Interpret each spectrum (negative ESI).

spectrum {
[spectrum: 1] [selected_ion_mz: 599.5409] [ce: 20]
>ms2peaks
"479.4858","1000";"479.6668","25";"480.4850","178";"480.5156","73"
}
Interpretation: Likely formula C40H72O3 ([M-H]-, ion C40H71O3-). Retention time: 419 s.
Chance of each structure for C40H72O3 [M-H]-: 2-(4-hydroxyphenyl)ethyl dotriacontanoate, CCCCCCCCCCCCCCCCCCCCCCCCCCCCCCCC(=O)OCCc1ccc(O)cc1, p=0.43; none of these, p=0.57

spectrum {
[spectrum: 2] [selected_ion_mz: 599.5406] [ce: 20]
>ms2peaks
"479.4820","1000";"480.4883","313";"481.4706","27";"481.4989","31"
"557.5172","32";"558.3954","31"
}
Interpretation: Tentative composition C40H71O3-. Class: Phenols. Retention time: 420 s.
Chance of each structure for C40H72O3 [M-H]-: 2-(4-hydroxyphenyl)ethyl dotriacontanoate, CCCCCCCCCCCCCCCCCCCCCCCCCCCCCCCC(=O)OCCc1ccc(O)cc1, p=0.18; none of these, p=0.82

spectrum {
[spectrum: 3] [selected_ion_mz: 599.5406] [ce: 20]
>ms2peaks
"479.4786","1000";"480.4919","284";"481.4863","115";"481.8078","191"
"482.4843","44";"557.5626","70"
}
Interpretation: Tentative composition C40H71O3-. A better scan would help confirm this. Retention time: 420 s.
Chance of each structure for C40H72O3 [M-H]-: 2-(4-hydroxyphenyl)ethyl dotriacontanoate, CCCCCCCCCCCCCCCCCCCCCCCCCCCCCCCC(=O)OCCc1ccc(O)cc1, p=0.24; none of these, p=0.76

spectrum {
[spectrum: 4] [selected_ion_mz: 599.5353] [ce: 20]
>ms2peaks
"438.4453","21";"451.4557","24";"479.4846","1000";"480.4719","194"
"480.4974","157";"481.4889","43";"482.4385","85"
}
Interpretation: Tentative composition C40H71O3-. A better scan would help confirm this. Retention time: 421 s.
Chance of each structure for C40H72O3 [M-H]-: 2-(4-hydroxyphenyl)ethyl dotriacontanoate, CCCCCCCCCCCCCCCCCCCCCCCCCCCCCCCC(=O)OCCc1ccc(O)cc1, p=0.12; none of these, p=0.88

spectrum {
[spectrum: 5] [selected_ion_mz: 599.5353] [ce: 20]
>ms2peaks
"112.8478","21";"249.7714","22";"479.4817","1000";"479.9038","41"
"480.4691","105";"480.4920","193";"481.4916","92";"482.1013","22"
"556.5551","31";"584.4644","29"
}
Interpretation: Tentative composition C40H71O3-. A better scan would help confirm this. Retention time: 422 s.
Chance of each structure for C40H72O3 [M-H]-: 2-(4-hydroxyphenyl)ethyl dotriacontanoate, CCCCCCCCCCCCCCCCCCCCCCCCCCCCCCCC(=O)OCCc1ccc(O)cc1, p=0.24; none of these, p=0.76

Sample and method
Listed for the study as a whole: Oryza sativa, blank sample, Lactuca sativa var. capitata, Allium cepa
MS platform: Waters Xevo G2 Q-Tof
Run details: cultivar: Aichiwase white; growth med: soil (promix and vermiculite); organism: Allium cepa; tissue: leaf, stem
Project: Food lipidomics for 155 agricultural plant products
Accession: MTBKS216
